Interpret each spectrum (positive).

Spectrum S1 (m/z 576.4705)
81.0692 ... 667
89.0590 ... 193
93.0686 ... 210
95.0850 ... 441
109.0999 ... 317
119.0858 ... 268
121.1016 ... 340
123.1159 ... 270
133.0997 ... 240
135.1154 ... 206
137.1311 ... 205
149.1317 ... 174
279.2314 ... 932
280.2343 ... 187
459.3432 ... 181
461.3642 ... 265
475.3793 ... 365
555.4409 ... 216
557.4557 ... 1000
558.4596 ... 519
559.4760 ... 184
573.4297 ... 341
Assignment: Tentative composition C36H63O5+. What was isolated is the M+1 isotope of that ion. Confidence 0.75. RT = 7.7 min

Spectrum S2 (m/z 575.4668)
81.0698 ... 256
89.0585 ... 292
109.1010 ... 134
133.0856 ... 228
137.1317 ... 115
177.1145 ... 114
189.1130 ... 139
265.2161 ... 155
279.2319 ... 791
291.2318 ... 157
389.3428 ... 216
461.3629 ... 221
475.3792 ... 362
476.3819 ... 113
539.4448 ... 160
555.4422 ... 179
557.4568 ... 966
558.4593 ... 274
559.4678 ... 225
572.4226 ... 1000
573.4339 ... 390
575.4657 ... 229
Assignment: Tentative composition C36H63O5+. Confidence 0.78. RT = 7.7 min.
Peaks:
  m/z 575.4657 precursor
  m/z 557.4568 C36H61O4+ loss of H2O
  m/z 539.4448 C36H59O3+ loss of 2 H2O
  m/z 291.2318 C19H31O2+
  m/z 279.2319 C18H31O2+
  m/z 265.2161 C17H29O2+
  m/z 137.1317 C10H17+
  m/z 109.1010 C8H13+
  m/z 81.0698 C6H9+

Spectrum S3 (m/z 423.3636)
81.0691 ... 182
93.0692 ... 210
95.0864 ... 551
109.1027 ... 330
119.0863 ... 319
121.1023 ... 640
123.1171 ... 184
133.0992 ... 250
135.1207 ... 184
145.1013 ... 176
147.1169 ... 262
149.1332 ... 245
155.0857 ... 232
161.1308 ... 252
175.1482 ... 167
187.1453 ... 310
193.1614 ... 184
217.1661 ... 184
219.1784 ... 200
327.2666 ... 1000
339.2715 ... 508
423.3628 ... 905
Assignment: Fragments with one fitting formula: 147.1169 C11H15+, 145.1013 C11H13+, 93.0692 C7H9+. No formula scored well. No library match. RT = 7.8 min

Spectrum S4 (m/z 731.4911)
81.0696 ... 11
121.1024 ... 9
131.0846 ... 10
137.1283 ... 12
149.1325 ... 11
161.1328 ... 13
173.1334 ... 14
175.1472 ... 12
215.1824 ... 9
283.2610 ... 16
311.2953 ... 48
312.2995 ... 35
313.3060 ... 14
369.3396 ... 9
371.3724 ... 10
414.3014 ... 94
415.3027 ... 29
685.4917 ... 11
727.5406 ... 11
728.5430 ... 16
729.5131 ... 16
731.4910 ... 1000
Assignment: Tentative composition C37H72NaO12+. Another ion of the same compound would help confirm this. RT = 7.8 min

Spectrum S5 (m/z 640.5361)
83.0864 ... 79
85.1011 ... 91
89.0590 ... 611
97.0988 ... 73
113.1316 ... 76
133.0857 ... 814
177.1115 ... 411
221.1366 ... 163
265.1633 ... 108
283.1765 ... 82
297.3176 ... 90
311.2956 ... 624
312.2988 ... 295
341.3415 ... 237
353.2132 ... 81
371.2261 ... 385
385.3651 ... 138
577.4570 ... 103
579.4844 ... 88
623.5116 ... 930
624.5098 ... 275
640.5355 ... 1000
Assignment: Ion formula C34H74NO9+; adduct and structure open. Likely class: Organooxygen compounds. Confidence 0.98. RT = 8.0 min.
Peaks:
  m/z 640.5355 precursor
  m/z 371.2261 C16H35O9+
  m/z 341.3415 C22H45O2+
  m/z 265.1633 C12H25O6+
  m/z 113.1316 C8H17+
  m/z 85.1011 C6H13+

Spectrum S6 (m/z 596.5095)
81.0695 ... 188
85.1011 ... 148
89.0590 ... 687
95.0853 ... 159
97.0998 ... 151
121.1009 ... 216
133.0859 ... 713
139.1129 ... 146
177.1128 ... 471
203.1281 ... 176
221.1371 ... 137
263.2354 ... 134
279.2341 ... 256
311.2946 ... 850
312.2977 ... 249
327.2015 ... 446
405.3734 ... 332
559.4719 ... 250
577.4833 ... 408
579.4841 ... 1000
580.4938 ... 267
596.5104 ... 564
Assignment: Likely formula C32H66O8 ([M+NH4]+, ion C32H70NO8+). RT = 8.0 min

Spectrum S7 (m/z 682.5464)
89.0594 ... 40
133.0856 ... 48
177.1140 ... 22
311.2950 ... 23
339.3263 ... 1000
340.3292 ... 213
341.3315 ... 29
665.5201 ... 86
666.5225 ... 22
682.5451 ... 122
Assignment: Likely formula C36H72O10 ([M+NH4]+, ion C36H76NO10+). RT = 8.2 min

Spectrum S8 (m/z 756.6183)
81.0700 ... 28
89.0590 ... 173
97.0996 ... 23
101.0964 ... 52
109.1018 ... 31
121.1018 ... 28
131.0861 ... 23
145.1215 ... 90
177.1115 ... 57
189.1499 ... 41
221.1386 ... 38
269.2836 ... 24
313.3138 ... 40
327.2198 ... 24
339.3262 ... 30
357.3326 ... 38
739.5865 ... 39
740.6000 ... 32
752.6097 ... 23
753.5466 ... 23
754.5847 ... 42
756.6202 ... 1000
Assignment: Fragments with one fitting formula: 145.1215 C8H17O2+, 89.0590 C4H9O2+, 81.0700 C6H9+. Often a marker: 89.0590 (polyethylene glycol unit); isomers are possible. No formula scored well. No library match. RT = 8.3 min

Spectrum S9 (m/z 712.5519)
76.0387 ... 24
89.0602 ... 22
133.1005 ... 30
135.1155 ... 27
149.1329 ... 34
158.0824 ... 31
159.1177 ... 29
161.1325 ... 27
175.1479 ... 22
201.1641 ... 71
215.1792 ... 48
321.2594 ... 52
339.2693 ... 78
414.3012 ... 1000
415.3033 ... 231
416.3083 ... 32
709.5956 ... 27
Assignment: Ion formula C44H74NO6+; adduct and structure open. RT = 8.3 min

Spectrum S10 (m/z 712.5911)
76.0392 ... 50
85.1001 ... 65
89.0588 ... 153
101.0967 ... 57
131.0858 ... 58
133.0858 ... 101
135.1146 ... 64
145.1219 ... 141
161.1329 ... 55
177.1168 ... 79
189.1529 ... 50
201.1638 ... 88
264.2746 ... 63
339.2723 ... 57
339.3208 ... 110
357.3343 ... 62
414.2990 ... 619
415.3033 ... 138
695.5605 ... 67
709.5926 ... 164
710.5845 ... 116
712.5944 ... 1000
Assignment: Fragments with one fitting formula: 145.1219 C8H17O2+, 133.0858 C6H13O3+, 76.0392 C2H6NO2+. Often a marker: 133.0858 (polyethylene glycol unit); isomers are possible. No formula scored well. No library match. RT = 8.4 min

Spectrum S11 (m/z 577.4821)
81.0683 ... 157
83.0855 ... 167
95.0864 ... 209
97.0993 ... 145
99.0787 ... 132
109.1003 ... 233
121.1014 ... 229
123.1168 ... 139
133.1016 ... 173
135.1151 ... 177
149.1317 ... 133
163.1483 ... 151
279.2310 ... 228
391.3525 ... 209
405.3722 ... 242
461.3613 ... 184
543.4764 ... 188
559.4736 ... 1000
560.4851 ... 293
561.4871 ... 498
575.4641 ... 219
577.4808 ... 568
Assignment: Tentative composition C36H65O5+. RT = 8.4 min

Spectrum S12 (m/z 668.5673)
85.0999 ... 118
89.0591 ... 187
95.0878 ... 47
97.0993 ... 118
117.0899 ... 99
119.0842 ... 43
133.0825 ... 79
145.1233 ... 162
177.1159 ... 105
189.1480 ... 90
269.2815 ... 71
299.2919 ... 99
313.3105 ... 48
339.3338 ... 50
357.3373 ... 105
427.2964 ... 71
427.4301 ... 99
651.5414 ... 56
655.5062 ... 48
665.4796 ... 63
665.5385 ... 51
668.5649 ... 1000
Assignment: Fragments with one fitting formula: 89.0591 C4H9O2+. Often a marker: 89.0591 (polyethylene glycol unit); isomers are possible. No formula scored well. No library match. RT = 8.4 min

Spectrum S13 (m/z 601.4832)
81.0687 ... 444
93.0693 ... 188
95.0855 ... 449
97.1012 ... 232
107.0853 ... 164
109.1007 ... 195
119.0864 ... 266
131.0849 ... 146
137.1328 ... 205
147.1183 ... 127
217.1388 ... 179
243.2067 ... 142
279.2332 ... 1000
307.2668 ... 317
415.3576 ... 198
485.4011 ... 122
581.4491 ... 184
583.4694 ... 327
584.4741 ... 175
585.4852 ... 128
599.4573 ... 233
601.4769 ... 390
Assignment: Tentative composition C38H65O5+. RT = 8.5 min

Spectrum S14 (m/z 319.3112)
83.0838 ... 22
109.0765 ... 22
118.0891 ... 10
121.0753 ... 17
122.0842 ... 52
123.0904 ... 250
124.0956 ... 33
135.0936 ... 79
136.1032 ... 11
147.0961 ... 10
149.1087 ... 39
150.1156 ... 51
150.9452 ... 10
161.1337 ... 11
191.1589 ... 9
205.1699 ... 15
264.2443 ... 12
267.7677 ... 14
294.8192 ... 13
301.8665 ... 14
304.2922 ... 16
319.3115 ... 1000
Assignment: Ion formula C21H39N2+; adduct and structure open. This scan alone may not settle the call. RT = 8.5 min

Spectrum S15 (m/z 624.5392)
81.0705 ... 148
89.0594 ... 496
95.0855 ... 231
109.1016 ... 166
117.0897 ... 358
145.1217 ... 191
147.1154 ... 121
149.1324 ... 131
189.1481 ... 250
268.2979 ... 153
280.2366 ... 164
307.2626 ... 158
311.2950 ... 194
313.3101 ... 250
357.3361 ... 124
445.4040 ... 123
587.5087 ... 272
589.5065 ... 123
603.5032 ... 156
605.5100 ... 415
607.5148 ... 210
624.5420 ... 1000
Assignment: Fragments with one fitting formula: 149.1324 C11H17+, 145.1217 C8H17O2+, 95.0855 C7H11+, 89.0594 C4H9O2+. Often a marker: 89.0594 (polyethylene glycol unit); isomers are possible. No formula scored well. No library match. RT = 8.5 min

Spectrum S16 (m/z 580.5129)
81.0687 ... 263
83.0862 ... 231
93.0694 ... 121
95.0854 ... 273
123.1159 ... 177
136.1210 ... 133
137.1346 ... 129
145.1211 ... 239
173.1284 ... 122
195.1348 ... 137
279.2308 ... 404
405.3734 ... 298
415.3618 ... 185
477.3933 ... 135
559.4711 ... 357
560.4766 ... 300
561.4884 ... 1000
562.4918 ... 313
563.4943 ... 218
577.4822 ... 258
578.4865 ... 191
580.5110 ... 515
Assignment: Fragments with one fitting formula: 173.1284 C8H17N2O2+, 95.0854 C7H11+, 93.0694 C7H9+. No formula scored well. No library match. RT = 8.6 min

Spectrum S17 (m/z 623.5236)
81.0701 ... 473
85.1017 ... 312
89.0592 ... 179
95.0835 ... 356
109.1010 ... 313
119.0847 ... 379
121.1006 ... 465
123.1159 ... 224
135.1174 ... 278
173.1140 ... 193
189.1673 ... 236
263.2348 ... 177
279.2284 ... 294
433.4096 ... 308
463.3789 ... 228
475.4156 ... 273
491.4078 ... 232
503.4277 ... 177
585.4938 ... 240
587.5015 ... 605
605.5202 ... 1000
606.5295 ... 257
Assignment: Tentative composition C38H71O6+. This scan alone may not settle the call. RT = 8.6 min

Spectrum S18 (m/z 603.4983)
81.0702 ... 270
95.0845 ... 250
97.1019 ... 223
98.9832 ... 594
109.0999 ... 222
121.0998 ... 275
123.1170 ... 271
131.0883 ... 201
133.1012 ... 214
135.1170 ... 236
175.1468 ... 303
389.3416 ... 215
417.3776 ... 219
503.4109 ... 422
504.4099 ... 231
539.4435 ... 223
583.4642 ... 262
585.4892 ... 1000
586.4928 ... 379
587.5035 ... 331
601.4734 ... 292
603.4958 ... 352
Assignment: Ion formula C38H67O5+; adduct and structure open. This scan alone may not settle the call. RT = 8.6 min

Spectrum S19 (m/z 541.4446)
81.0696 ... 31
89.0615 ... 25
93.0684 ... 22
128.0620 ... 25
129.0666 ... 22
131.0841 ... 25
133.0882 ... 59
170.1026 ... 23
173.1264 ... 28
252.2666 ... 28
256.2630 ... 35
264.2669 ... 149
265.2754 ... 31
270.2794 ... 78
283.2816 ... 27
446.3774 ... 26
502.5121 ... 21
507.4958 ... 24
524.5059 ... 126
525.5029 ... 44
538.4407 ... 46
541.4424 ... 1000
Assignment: Fragments with one fitting formula: 81.0696 C6H9+. No formula scored well. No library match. RT = 8.6 min

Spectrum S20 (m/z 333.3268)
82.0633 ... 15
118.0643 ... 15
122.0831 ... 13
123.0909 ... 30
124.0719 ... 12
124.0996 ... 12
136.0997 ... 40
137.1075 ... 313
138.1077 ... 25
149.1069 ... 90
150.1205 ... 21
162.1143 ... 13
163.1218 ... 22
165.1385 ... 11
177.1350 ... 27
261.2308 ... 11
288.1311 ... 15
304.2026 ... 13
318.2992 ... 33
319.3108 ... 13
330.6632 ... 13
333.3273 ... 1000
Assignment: Tentative composition C22H41N2+. Confidence 0.55. RT = 8.7 min.
Peaks:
  m/z 333.3273 precursor
  m/z 319.3108 C21H39N2+ loss of CH2
  m/z 163.1218 C10H15N2+
  m/z 149.1069 C9H13N2+
  m/z 137.1075 C8H13N2+
  m/z 136.0997 C8H12N2+•
  m/z 123.0909 C7H11N2+
  m/z 118.0643 C8H8N+

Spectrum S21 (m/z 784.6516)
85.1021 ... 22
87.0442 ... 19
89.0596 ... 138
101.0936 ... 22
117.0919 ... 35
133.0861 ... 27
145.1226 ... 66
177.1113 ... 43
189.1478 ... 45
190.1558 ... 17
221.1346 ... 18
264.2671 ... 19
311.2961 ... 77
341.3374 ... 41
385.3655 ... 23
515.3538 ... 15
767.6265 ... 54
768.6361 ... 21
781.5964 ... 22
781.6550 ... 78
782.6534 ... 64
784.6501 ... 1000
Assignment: Tentative composition C42H90NO11+. RT = 8.9 min

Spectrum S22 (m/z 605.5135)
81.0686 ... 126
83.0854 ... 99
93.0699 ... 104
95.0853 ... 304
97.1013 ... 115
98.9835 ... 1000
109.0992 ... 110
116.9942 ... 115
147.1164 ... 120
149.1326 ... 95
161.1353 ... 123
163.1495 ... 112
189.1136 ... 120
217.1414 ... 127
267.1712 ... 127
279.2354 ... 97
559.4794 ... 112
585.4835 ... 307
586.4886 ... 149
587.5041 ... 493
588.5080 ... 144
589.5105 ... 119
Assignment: Fragments with one fitting formula: 147.1164 C11H15+, 97.1013 C7H13+, 95.0853 C7H11+, 93.0699 C7H9+, 83.0854 C6H11+. No formula scored well. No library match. RT = 8.9 min

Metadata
Species: Homo sapiens
Mass spectrometer: maXis
Run details: material: feces (swab extract); extract: 90% ethanol; method: RP C18 LC-MS/MS positive, maXis qTOF
Project: AMG 500 antibiotics 09222016
